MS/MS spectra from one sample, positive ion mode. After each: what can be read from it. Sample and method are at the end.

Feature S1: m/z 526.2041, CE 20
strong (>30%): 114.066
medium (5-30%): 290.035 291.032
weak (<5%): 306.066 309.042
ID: By mass alone: 114.066 C4H8N3O+. Tentative formulas, best first: C24H36N3O6S2+ (score 0.19, explains 100%); C27H33ClN5O2S+ (score 0.10, explains 100%).

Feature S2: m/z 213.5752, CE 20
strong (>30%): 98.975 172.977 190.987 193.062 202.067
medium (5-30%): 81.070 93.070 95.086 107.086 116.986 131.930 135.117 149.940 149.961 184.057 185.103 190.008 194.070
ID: No annotation.

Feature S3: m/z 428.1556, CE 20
strong (>30%): 189.091 [C12H13O2+] 217.086 [C13H13O3+] 252.123 [C13H18NO4+]
medium (5-30%): 141.018 [C6H5O4+] 165.091 [C10H13O2+] 178.226 235.097 [C13H15O4+] 290.103 [C15H16NO5+] 299.061 312.042 405.144
weak (<5%): 114.066 133.086 285.091 324.042 387.136
ID: Ion formula probably C19H26NO10+. Confidence 0.54.

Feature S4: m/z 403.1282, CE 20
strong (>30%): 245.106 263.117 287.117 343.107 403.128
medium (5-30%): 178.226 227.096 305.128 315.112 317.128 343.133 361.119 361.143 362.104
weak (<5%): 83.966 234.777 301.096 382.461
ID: Mass differences fit C2H4O2 to 343.107, C6H8O6 to 227.096. Tentative formulas, best first: C14H29O9P2+ (score 0.84, explains 68%); C15H23N4O7S+ (score 0.15, explains 72%). If right, neutral C14H28O9P2, [M+H]+. If C14H29O9P2+: assigned ions: 361.119 C12H27O8P2+, 343.107 C12H25O7P2+, 317.128 C11H27O6P2+, 315.112 C11H25O6P2+, 305.128 C10H27O6P2+, 287.117 C10H25O5P2+, 263.117 C8H25O5P2+, 245.106 C8H23O4P2+, 227.096 C8H21O3P2+.

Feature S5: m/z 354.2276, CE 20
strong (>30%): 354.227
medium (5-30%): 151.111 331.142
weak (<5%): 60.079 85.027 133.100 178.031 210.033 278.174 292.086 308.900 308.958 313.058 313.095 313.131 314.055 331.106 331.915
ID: Ion formula probably C19H32NO5+. This ion alone may not settle the call.

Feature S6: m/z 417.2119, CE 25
strong (>30%): 160.120 223.169 [C14H23O2+]
medium (5-30%): 113.023 [C5H5O3+] 137.096 [C9H13O+] 159.117 [C12H15+] 178.225 197.081 [C10H13O4+] 205.122 205.159 [C14H21O+] 206.125 221.081 [C12H13O4+] 241.180 [C14H25O3+] 319.132 331.030
weak (<5%): 85.028 [C4H5O2+] 135.117 [C10H15+] 271.966 364.147
ID: C20H33O9+; most likely C20H32O9 as [M+H]+. No structure assigned. This scan alone may not settle the call. Confidence 0.77.

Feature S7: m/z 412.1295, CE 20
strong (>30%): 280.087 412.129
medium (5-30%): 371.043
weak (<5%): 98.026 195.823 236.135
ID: Mass differences fit C5H8O4 to 280.087. Tentative formulas, best first: C20H24NNaO5P+ (score 0.31, explains 59%).

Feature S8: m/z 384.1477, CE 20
strong (>30%): 259.133 [C16H19O3+] 384.148 [precursor]
medium (5-30%): 126.022 [C2H8NO3S+] 165.091 [C10H13O2+] 208.079 [C11H14NOS+] 217.122 [C14H17O2+] 231.138 [C15H19O2+] 241.122 289.201 304.089
weak (<5%): 115.836 195.884 208.063 208.134 [C12H18NO2+] 220.065 [C8H14NO4S+] 302.302 338.753 361.056
ID: Ion formula probably C18H26NO6S+. Confidence 0.70.

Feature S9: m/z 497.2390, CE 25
strong (>30%): 285.186 [C19H25O2+] 303.195 [C19H27O3+]
medium (5-30%): 63.892 70.925 135.064 178.039 213.096 275.060 283.086 293.071 294.948 321.168 335.098 [C13H19O10+] 339.076 339.113 391.097 440.388 447.314
ID: Ion formula probably C25H37O10+. Confidence 0.68.

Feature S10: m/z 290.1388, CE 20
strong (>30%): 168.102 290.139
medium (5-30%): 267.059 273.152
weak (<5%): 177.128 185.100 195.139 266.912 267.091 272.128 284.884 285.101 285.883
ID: Tentative formulas, best first: C16H20NO4+ (score 0.82, explains 37%). If right, neutral C16H19NO4, [M+H]+. If C16H20NO4+: main product ions: 272.128 C16H18NO3+, 168.102 C9H14NO2+. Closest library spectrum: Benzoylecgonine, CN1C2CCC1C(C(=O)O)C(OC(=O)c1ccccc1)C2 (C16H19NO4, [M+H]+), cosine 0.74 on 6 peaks; too weak to name it.

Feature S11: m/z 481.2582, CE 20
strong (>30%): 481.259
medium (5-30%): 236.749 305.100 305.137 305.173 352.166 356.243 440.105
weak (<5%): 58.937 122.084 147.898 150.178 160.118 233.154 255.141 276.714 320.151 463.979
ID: The ion is C21H41N2O8S+. This scan alone may not settle the call.

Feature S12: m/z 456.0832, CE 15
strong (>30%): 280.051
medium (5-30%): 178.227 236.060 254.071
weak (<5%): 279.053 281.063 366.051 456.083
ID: Mass differences fit C6H8O6 to 280.051.

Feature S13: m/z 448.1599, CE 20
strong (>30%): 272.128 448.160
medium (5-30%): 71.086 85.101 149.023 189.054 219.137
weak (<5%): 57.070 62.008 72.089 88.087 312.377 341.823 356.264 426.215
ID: Mass differences fit C6H8O6 to 272.128. By mass alone: 85.101 C6H13+, 71.086 C5H11+.

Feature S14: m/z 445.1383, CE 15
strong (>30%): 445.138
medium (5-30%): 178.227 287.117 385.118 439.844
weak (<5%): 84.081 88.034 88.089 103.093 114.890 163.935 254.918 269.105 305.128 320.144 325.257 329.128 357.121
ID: Mass differences fit C2H4O2 to 385.118. By mass alone: 84.081 C5H10N+.

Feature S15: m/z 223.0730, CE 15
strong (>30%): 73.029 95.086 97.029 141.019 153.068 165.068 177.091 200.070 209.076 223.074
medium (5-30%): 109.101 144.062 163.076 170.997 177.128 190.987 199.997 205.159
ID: By mass alone: 141.019 C6H5O4+, 109.101 C8H13+, 97.029 C5H5O2+, 95.086 C7H11+, 73.029 C3H5O2+.

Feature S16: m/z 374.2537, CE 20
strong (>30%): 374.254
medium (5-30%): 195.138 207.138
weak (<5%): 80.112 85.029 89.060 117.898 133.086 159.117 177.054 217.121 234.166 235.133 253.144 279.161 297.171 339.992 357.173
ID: By mass alone: 159.117 C12H15+, 133.086 C6H13O3+, 89.060 C4H9O2+, 85.029 C4H5O2+. Often a marker: 133.086 (polyethylene glycol unit), 89.060 (polyethylene glycol unit); isomers are possible. Tentative formulas, best first: C19H36NO6+ (score 0.19, explains 35%).

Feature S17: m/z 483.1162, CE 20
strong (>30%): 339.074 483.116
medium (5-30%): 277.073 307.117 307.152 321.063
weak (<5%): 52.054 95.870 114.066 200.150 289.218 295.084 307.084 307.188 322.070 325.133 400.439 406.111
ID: Mass differences fit C6H10O5 to 321.063, C6H8O6 to 307.084. By mass alone: 114.066 C4H8N3O+.

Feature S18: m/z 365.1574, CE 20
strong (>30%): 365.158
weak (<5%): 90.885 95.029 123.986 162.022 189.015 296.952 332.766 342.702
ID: The ion is C14H30KO8+. This ion alone may not settle the call.

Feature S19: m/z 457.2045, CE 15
strong (>30%): 281.172 [C14H26NaO4+] 457.204 [precursor]
medium (5-30%): 263.162 [C14H24NaO3+]
ID: Ion formula probably C20H34NaO10+. Confidence 0.55.

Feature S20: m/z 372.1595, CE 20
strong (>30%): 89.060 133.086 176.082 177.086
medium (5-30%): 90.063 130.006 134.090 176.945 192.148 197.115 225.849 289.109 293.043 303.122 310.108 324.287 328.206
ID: The ion is C19H23ClN5O+. This scan alone may not settle the call. Much of the strong signal is not assigned to this ion.

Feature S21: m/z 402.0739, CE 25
strong (>30%): 135.055 [C7H7N2O+] 222.074 402.073 [precursor]
medium (5-30%): 205.071 259.132 268.025 338.111 [C16H15F3N3O2+]
weak (<5%): 85.028 [C4H5O2+] 171.921 181.006 181.122 225.146 231.138 232.928 285.766 296.370 297.939 332.116
ID: [M+H]+ of C16H14F3N3O4S; a weak lead is Cc1c(OCC(F)(F)F)ccnc1CS(=O)(=O)c1nc2ccc(O)cc2[nH]1 or something close to it. Likely class: Benzimidazoles. Confidence 0.52.
Chance of each structure for C16H14F3N3O4S [M+H]+: Cc1c(OCC(F)(F)F)ccnc1CS(=O)(=O)c1nc2ccc(O)cc2[nH]1, p=0.41; not listed, p=0.59

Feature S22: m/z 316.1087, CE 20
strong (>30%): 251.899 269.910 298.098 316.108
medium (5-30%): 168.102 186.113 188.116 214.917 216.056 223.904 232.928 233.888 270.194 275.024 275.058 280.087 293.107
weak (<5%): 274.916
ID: Mass differences fit H2O to 298.098.

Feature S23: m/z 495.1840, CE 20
strong (>30%): 319.152 [C16H24NaO5+] 495.184 [precursor]
ID: Ion formula probably C22H32NaO11+. Confidence 0.74.

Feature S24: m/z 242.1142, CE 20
strong (>30%): 242.114 [precursor]
medium (5-30%): 114.066 [C4H8N3O+] 224.103 [C10H14N3O3+]
weak (<5%): 51.913 58.949 89.060 [C4H9O2+] 90.063 91.064 134.089 137.964 168.057 179.143 186.068 189.127 190.988 200.992 219.003 219.047
ID: C10H16N3O4+; most likely C10H15N3O4 as [M+H]+. No structure assigned. This scan alone may not settle the call. Confidence 0.83.

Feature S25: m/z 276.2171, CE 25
strong (>30%): 60.044 [C2H6NO+] 95.086 [C7H11+] 222.186 [C14H24NO+] 230.157 240.196 [C14H26NO2+] 258.207 [C14H28NO3+]
medium (5-30%): 81.070 [C6H9+] 86.097 [C5H12N+] 107.049 [C7H7O+] 108.052 109.101 [C8H13+] 112.076 [C6H10NO+] 123.044 [C7H7O2+] 154.123 210.185 [C13H24NO+] 214.180 [C12H24NO2+] 232.181 276.217 [precursor]
ID: Ion formula probably C14H30NO4+. Confidence 0.78.
Chance of each structure for C14H29NO4 [M+H]+: 2-(hydroxymethyl)-2-octylpiperidine-3,4,5-triol, CCCCCCCCC1(CO)NCC(O)C(O)C1O, p=0.15; 2-(hydroxymethyl)-1-octylpiperidine-3,4,5-triol, CCCCCCCCN1CC(O)C(O)C(O)C1CO, p=0.08; CCCCCCCCC(O)C1NC(CO)C(O)C1O, p=0.05; not listed, p=0.72

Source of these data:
Organism listed for the study: Homo sapiens
Project: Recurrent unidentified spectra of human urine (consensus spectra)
